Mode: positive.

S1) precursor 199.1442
{70.0655, 6} [C4H8N+];{72.0811, 6} [C4H10N+];{74.0968, 13} [C4H12N+];{84.0809, 7} [C5H10N+];{84.9598, 4};{100.0758, 7} [C5H10NO+ loss of C5H9NO];{121.0762, 7} [C7H9N2+ loss of C3H10O2];{123.0556, 5};{123.0919, 4} [C7H11N2+ loss of C3H8O2];{135.0917, 5} [C8H11N2+ loss of C2H8O2];{137.1076, 10} [C8H13N2+ loss of C2H6O2];{139.0390, 6};{139.0867, 5} [C7H11N2O+ loss of C3H8O];{151.1231, 7} [C9H15N2+ loss of CH4O2];{153.0545, 5};{153.1022, 5} [C8H13N2O+ loss of C2H6O];{156.0109, 5};{163.0869, 9};{167.0812, 4};{167.1180, 5} [C9H15N2O+ loss of CH4O];{172.0055, 10};{181.0491, 5};{181.0977, 17};{181.1337, 27} [C10H17N2O+ loss of H2O];{182.0813, 5};{182.1181, 8} [C10H16NO2+ loss of NH3];{190.0159, 5};{199.1443, 100} [C10H19N2O2+ precursor]
Best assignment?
Ion formula probably C10H19N2O2+. Elutes at 0.5 min.

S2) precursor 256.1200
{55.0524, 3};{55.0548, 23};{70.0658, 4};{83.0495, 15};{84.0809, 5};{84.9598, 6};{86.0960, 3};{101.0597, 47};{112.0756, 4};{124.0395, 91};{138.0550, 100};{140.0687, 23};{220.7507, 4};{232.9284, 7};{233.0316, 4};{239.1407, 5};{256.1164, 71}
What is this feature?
Low-mass fragments fit 138.0550 C7H8NO2+, 124.0395 C6H6NO2+, 83.0495 C5H7O+, 55.0548 C4H7+. Elutes at 0.6 min.

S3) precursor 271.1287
{70.0656, 22} [C4H8N+];{72.0812, 20} [C4H10N+];{81.0338, 8} [C5H5O+];{83.0494, 5} [C5H7O+];{84.0810, 20} [C5H10N+];{86.0966, 9} [C5H12N+];{96.0445, 10} [C5H6NO+];{97.0284, 9} [C5H5O2+];{99.0442, 5} [C5H7O2+];{101.0601, 6} [C5H9O2+];{109.0286, 12} [C6H5O2+];{125.0236, 12} [C6H5O3+];{127.0868, 14} [C6H11N2O+];{137.0598, 5} [C8H9O2+];{142.0687, 4};{152.0705, 5} [C8H10NO2+];{155.0818, 15} [C7H11N2O2+];{175.0873, 5} [C10H11N2O+ loss of C2H8O4];{193.0969, 5} [C10H13N2O2+ loss of C2H6O3];{203.0819, 5} [C11H11N2O2+ loss of CH8O3];{211.1087, 5} [C10H15N2O3+ loss of C2H4O2];{221.0925, 9} [C11H13N2O3+ loss of CH6O2];{235.0589, 8};{235.1087, 13} [C12H15N2O3+ loss of 2 H2O];{239.1029, 4} [C11H15N2O4+ loss of CH4O];{253.1183, 42} [C12H17N2O4+ loss of H2O];{253.1553, 12};{271.1295, 100} [C12H19N2O5+ precursor]
Annotation?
Composition C12H19N2O5+; not identified further. A better scan would help confirm this. Elutes at 0.4 min.

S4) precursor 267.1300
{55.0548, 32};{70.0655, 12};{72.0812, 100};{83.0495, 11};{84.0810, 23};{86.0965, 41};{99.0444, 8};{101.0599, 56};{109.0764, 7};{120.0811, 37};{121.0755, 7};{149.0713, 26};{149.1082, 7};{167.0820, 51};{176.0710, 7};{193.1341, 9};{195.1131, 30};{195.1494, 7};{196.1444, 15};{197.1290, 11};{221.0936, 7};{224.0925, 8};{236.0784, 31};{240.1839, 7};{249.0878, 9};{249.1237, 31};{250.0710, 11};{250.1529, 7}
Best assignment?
Low-mass fragments fit 109.0764 C6H9N2+, 101.0599 C5H9O2+, 99.0444 C5H7O2+, 86.0965 C5H12N+, 84.0810 C5H10N+, 83.0495 C5H7O+, 72.0812 C4H10N+, 70.0655 C4H8N+, 55.0548 C4H7+. Tentative formulas, best first: C8H19N4O6+ (51% of fragment height). Elutes at 0.4 min.

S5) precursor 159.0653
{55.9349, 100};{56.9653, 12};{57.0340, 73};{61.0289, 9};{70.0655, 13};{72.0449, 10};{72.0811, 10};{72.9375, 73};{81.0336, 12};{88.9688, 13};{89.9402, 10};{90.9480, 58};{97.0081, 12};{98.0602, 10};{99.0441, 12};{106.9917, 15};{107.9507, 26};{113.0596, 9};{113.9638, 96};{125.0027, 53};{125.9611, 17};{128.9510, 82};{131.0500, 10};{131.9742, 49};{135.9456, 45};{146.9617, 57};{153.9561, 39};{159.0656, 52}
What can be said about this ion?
Losses from the precursor: C2H4O2 to 99.0441. Low-mass fragments fit 113.0596 C6H9O2+, 99.0441 C5H7O2+, 98.0602 C5H8NO+, 81.0336 C5H5O+, 61.0289 C2H5O2+, 57.0340 C3H5O+. Elutes at 0.6 min.

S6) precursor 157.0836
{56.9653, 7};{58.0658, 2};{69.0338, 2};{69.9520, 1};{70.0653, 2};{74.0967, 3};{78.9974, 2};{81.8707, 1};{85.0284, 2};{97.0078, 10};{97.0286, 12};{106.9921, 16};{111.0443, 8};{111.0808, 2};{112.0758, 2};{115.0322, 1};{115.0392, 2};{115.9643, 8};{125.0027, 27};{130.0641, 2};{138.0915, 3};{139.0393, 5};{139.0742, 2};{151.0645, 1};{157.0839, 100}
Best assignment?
Ion formula probably C6H14NaO3+. A better scan would help confirm this. Elutes at 0.6 min.

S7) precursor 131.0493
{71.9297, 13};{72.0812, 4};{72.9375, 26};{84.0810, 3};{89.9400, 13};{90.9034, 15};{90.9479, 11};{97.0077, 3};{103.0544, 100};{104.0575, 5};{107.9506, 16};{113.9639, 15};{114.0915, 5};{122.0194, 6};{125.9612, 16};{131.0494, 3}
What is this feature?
Composition C9H7O+; not identified further. Some main peaks are unassigned, so the spectrum may be mixed. Elutes at 0.5 min.

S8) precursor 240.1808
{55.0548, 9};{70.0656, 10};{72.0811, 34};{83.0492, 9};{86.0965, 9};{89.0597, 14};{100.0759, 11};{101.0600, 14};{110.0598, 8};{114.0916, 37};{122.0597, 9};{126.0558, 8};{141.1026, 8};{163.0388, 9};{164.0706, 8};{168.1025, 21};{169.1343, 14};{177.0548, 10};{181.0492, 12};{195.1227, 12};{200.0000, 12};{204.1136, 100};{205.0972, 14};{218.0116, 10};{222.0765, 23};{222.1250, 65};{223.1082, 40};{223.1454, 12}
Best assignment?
Composition C10H26NO5+; not identified further. A better scan would help confirm this. Elutes at 0.5 min.

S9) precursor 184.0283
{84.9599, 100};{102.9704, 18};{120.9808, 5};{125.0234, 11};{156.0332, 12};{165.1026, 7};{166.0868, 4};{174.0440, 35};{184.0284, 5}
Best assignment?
Reads as inorganic or metal-containing ion. Elutes at 0.5 min.

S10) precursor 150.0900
{56.9653, 2};{67.0547, 5} [C5H7+ loss of C4H5NO];{70.0656, 1} [C4H8N+ loss of C5H4O];{79.0546, 2} [C6H7+ loss of C3H5NO];{81.0336, 1} [C5H5O+ loss of C4H7N];{90.9033, 6};{91.0546, 1} [C7H7+ loss of C2H5NO];{94.0654, 9} [C6H8N+ loss of C3H4O];{95.0126, 1};{95.0496, 4} [C6H7O+ loss of C3H5N];{99.0035, 1};{105.0702, 2} [C8H9+ loss of CH3NO];{106.0654, 5} [C7H8N+ loss of C2H4O];{107.0605, 2};{107.0854, 1} [C8H11+ loss of HNCO];{108.0444, 1} [C6H6NO+ loss of C3H6];{108.0809, 4} [C7H10N+ loss of C2H2O];{121.0652, 2} [C8H9O+ loss of CH3N];{121.0757, 1};{122.0193, 5};{122.0602, 10} [C7H8NO+ loss of C2H4];{122.0965, 5} [C8H12N+ loss of CO];{123.0442, 3};{123.0553, 1};{123.0803, 1} [C8H11O+ loss of HCN];{131.9301, 4};{132.0809, 1} [C9H10N+ loss of H2O];{150.0916, 100} [C9H12NO+ precursor]
Best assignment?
Likely formula C9H11NO ([M+H]+, ion C9H12NO+). Elutes at 0.4 min.

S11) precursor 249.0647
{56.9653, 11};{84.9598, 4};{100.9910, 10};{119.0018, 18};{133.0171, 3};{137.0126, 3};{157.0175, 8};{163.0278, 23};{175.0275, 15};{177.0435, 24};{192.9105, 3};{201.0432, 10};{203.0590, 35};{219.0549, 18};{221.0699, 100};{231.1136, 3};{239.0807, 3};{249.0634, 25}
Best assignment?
Reads as calcium adduct ion (CaC8H17O6+). Elutes at 0.6 min.

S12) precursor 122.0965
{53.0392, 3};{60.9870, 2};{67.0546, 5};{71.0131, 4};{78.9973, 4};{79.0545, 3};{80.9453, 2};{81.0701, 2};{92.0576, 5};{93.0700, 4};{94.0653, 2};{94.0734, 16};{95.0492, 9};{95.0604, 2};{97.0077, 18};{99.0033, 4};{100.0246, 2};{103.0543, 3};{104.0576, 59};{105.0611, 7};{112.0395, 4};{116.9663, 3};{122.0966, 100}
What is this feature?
Ion formula probably C8H12N+. Elutes at 0.5 min.

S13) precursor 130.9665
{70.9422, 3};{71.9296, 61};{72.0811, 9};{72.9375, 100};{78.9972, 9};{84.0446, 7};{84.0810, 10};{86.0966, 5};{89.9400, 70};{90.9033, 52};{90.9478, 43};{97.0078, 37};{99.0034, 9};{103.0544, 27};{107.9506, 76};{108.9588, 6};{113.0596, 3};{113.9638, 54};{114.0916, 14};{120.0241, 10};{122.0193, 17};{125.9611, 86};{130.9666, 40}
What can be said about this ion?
Reads as iron adduct ion (FeC2H5NO2+). Elutes at 0.6 min.

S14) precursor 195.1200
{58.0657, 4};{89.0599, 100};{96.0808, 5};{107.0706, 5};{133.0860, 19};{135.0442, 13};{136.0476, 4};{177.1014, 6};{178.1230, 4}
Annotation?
Low-mass fragments fit 96.0808 C6H10N+. Elutes at 0.6 min.

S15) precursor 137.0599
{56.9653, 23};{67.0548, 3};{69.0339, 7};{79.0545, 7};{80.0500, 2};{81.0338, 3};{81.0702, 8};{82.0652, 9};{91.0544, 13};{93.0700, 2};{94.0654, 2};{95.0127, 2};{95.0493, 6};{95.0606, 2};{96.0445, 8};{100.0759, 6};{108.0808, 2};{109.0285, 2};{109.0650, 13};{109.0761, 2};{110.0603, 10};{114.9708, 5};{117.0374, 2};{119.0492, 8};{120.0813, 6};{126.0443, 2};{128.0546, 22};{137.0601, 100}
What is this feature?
Losses from the precursor: H2O to 119.0492, CO to 109.0650, C2H2O to 95.0493, CH2O2 to 91.0544. Low-mass fragments fit 109.0650 C7H9O+, 109.0285 C6H5O2+, 96.0445 C5H6NO+, 95.0606 C5H7N2+, 95.0493 C6H7O+, 95.0127 C5H3O2+, 93.0700 C7H9+, 91.0544 C7H7+, 81.0702 C6H9+, 81.0338 C5H5O+, 80.0500 C5H6N+, 79.0545 C6H7+, 69.0339 C4H5O+, 67.0548 C5H7+. Elutes at 0.5 min.

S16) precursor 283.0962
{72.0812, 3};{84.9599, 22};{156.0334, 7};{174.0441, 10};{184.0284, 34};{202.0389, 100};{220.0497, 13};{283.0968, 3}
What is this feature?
Reads as calcium adduct ion (CaC11H19N2O4+). Elutes at 0.5 min.

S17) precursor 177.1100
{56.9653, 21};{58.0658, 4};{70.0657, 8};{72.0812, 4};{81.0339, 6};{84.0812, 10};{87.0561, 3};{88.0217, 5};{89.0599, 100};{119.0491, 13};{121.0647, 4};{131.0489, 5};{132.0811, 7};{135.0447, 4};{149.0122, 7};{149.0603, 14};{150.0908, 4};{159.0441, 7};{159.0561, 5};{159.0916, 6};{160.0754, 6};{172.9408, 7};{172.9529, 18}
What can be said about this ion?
The ion at 89.0599 would be the monomer if this is a proton-bound dimer. Low-mass fragments fit 84.0812 C5H10N+, 70.0657 C4H8N+. Elutes at 0.5 min.

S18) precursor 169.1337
{56.9653, 2};{70.0655, 11} [C4H8N+ loss of C5H9NO];{72.0809, 3} [C4H10N+ loss of C5H7NO];{81.0338, 2} [C5H5O+ loss of C4H12N2];{95.0492, 3} [C6H7O+ loss of C3H10N2];{97.0760, 3} [C5H9N2+ loss of C4H8O];{98.0601, 2} [C5H8NO+ loss of C4H9N];{100.0757, 4} [C5H10NO+ loss of C4H7N];{109.0288, 2};{109.0649, 3} [C7H9O+ loss of C2H8N2];{109.0762, 14} [C6H9N2+ loss of C3H8O];{110.0602, 2} [C6H8NO+ loss of C3H9N];{121.0761, 4} [C7H9N2+ loss of C2H8O];{123.0439, 4};{125.0711, 5} [C6H9N2O+ loss of C3H8];{126.0773, 4};{128.9509, 10};{133.0760, 2};{137.0599, 5};{141.0406, 3};{146.9614, 8};{151.0503, 3};{151.0867, 30};{151.1232, 27} [C9H15N2+ loss of H2O];{152.0702, 4};{152.1074, 3} [C9H14NO+ loss of NH3];{152.1265, 2};{169.1337, 100} [C9H17N2O+ precursor]
What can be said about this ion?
Composition C9H17N2O+; not identified further. Elutes at 0.5 min.

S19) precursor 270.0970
{55.0548, 14} [C4H7+];{70.0655, 59} [C4H8N+];{72.0811, 35} [C4H10N+];{81.0336, 8} [C5H5O+];{84.0811, 22} [C5H10N+];{86.0967, 19} [C5H12N+];{96.0447, 33} [C5H6NO+];{97.0286, 14} [C5H5O2+];{101.0599, 19} [C5H9O2+];{109.0287, 14} [C6H5O2+];{125.0235, 15} [C6H5O3+];{127.0868, 46};{136.0757, 13} [C8H10NO+];{149.0602, 8} [C9H9O2+];{151.0869, 8};{152.0710, 21} [C8H10NO2+];{155.0819, 29};{164.0709, 7} [C9H10NO2+];{170.0449, 30} [C7H8NO4+];{189.0547, 8} [C11H9O3+ loss of CH7NO3];{192.0650, 26} [C10H10NO3+ loss of C2H6O3];{193.0975, 16};{234.0769, 15} [C12H12NO4+ loss of 2 H2O];{235.1085, 8};{252.0868, 34} [C12H14NO5+ loss of H2O];{252.1241, 12};{253.1171, 29};{270.0975, 100} [C12H16NO6+ precursor]
What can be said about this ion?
Ion formula probably C12H16NO6+. A better scan would help confirm this. Elutes at 0.4 min.

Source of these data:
Source: Homo sapiens
Mass spectrometer: Q Exactive
Extract: 80% methanol
Time: 10:00 h
Material: saliva
Study: SEED - Saliva Dataset
Keywords: saliva, human, SEED
Repository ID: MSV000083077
